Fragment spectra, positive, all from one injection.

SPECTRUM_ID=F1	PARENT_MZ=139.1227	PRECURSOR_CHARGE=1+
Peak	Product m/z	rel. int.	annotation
1	51.0747	6
2	70.0651	6	C4H8N+ loss of C4H7N
3	92.1102	17
4	97.0763	6	C5H9N2+ loss of C3H6
5	98.0967	6	C6H12N+ loss of C2H3N
6	111.0916	9	C6H11N2+ loss of C2H4
7	139.1229	100	C8H15N2+ (precursor)
Interpretation: The ion is C8H15N2+. It comes off at 7.8 min. Energy setting: 50.

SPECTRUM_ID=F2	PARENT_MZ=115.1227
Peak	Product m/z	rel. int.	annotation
1	55.0543	28	C4H7+ loss of C2H8N2
2	70.0651	11	C4H8N+ loss of C2H7N
3	72.0808	100	C4H10N+ loss of C2H5N
4	115.1229	11	C6H15N2+ (precursor)
Interpretation: C6H15N2+; most likely C6H14N2 as [M+H]+. No structure assigned. It comes off at 7.8 min. Energy setting: 50.
Possible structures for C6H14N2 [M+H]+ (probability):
  2,4,5-trimethylimidazolidine, CC1NC(C)C(C)N1 0.05
  2-methyl-1,3-diazepane, CC1NCCCCN1 0.04
  N'-ethenylbutane-1,4-diamine, C=CNCCCCN 0.04
  2-(aziridin-1-yl)-2-methylpropan-1-amine, CC(C)(CN)N1CC1 0.03
  something else 0.84

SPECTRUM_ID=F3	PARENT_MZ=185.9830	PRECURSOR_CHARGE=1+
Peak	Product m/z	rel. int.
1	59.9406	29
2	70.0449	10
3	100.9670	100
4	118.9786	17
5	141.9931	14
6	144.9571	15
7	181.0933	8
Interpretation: Likely inorganic or metal-containing ion. It comes off at 7.8 min. Energy setting: 50.

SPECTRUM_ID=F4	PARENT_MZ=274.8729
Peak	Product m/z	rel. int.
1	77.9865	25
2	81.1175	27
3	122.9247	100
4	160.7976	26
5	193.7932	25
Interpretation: Likely inorganic or metal-containing ion. It comes off at 7.8 min. Energy setting: 50.

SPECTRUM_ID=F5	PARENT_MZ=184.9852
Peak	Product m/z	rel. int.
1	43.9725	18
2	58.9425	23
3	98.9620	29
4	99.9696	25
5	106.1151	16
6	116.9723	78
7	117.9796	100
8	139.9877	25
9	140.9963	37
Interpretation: Likely inorganic or metal-containing ion. It comes off at 7.8 min. Energy setting: 50.

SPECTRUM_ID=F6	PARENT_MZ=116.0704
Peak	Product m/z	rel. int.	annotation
1	41.0562	5
2	57.0730	4
3	70.0651	100	C4H8N+ loss of CH2O2
4	72.0808	15	C4H10N+ loss of CO2
5	116.0705	33	C5H10NO2+ (precursor)
Interpretation: C5H10NO2+; most likely C5H9NO2 as [M+H]+. No structure assigned. Likely class: Carboxylic acids and derivatives. It comes off at 7.8 min. Energy setting: 50.
Possible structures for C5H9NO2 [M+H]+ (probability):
  Proline, O=C(O)C1CCCN1 0.37
  something else 0.63

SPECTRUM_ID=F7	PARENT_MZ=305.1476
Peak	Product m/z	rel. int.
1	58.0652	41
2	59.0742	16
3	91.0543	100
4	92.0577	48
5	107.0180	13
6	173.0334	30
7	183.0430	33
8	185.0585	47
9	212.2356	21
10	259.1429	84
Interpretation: Neutral losses: CH2O2 to 259.1429. No formula scored well. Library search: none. It comes off at 7.8 min. Energy setting: 50.

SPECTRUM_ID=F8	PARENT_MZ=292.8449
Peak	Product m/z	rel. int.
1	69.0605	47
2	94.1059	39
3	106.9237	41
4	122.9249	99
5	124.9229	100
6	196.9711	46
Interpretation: Likely inorganic or metal-containing ion. It comes off at 7.8 min. Energy setting: 50.

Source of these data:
Mass spectrometer: Thermo Orbitrap Exploris 240
Sample: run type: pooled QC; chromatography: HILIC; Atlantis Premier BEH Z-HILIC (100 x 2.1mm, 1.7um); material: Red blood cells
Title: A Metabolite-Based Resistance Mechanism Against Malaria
